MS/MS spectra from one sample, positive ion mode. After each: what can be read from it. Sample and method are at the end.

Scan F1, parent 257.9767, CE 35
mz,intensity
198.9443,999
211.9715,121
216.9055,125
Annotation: Likely inorganic or metal-containing ion. (p = 0.65). RT = 558 s

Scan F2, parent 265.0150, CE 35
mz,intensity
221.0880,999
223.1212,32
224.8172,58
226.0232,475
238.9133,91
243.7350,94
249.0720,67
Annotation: Likely inorganic or metal-containing ion. A better scan would help confirm this. (p = 0.78). RT = 562 s

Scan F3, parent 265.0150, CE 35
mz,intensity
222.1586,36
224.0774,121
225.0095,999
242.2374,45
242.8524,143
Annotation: Likely inorganic or metal-containing ion. A better scan would help confirm this. (p = 0.78). RT = 563 s

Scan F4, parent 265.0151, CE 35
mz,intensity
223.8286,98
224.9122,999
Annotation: Likely inorganic or metal-containing ion. (p = 0.65). RT = 564 s

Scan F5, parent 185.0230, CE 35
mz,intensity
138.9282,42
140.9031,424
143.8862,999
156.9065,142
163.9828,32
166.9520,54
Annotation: Likely inorganic or metal-containing ion. (p = 0.65). RT = 565 s

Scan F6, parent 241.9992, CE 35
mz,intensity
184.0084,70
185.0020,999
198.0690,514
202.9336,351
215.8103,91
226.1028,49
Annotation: Likely inorganic or metal-containing ion. A better scan would help confirm this. (p = 0.78). RT = 567 s

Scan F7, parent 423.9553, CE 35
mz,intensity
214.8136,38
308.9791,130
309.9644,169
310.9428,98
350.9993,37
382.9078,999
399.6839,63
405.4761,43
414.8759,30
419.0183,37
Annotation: Likely inorganic or metal-containing ion. A better scan would help confirm this. (p = 0.78). RT = 567 s

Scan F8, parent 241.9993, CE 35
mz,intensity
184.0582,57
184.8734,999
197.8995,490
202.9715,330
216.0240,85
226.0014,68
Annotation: Likely inorganic or metal-containing ion. (p = 0.65). RT = 568 s

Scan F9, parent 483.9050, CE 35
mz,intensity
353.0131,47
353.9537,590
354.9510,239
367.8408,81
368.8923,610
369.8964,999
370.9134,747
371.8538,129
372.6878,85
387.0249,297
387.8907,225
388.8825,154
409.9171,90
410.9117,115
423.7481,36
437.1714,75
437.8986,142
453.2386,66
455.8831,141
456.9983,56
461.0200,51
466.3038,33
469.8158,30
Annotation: Likely inorganic or metal-containing ion. (p = 0.65). RT = 570 s

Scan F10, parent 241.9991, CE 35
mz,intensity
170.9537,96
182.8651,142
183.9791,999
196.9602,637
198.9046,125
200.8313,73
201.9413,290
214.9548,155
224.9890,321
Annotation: Likely inorganic or metal-containing ion. (p = 0.65). RT = 571 s

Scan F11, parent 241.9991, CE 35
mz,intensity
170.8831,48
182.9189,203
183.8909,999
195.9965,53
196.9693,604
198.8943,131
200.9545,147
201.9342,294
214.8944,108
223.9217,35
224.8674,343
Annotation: Likely inorganic or metal-containing ion. (p = 0.65). RT = 573 s

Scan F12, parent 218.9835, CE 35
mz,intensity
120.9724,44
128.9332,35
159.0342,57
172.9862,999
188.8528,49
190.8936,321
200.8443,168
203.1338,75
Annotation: Likely inorganic or metal-containing ion. (p = 0.65). RT = 573 s

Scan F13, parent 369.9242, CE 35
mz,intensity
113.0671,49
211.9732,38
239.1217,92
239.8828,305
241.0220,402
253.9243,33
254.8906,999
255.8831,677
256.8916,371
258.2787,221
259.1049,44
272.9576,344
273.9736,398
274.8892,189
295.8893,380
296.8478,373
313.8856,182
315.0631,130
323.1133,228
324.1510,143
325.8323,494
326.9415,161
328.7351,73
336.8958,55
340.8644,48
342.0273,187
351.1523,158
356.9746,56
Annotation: Likely inorganic or metal-containing ion. (p = 0.65). RT = 582 s

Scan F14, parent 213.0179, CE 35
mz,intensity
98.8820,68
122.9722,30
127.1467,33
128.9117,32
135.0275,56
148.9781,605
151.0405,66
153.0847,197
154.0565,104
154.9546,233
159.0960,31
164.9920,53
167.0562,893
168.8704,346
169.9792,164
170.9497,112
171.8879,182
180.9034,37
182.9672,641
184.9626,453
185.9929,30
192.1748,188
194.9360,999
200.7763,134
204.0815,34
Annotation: Likely inorganic or metal-containing ion. (p = 0.65). RT = 586 s

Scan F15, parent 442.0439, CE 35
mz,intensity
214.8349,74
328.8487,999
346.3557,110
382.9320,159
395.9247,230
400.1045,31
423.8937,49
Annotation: Likely inorganic or metal-containing ion. (p = 0.65) The spectrum may be mixed. RT = 587 s

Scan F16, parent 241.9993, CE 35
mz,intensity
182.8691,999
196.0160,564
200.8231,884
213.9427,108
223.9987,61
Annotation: Likely inorganic or metal-containing ion. (p = 0.65). RT = 591 s

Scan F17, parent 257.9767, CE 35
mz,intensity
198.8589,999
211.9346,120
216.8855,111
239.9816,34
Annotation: Likely inorganic or metal-containing ion. (p = 0.65). RT = 592 s

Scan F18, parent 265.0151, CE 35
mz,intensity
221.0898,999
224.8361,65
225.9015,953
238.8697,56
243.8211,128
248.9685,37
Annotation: Likely inorganic or metal-containing ion. A better scan would help confirm this. (p = 0.78). RT = 595 s

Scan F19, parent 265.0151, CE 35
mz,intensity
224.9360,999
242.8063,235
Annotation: Likely inorganic or metal-containing ion. (p = 0.65). RT = 595 s

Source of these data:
Listed for the study as a whole: Petroselinum crispum, blank sample
Mass spectrometer: LTQ-FT (Thermo Fisher Scientific)
Sample metadata: treatment: greenhouse grown, 15N labeled; organism: Petroselinum crispum; cultivar: Paramount
Data set: LC-MS analysis of parsley
Repository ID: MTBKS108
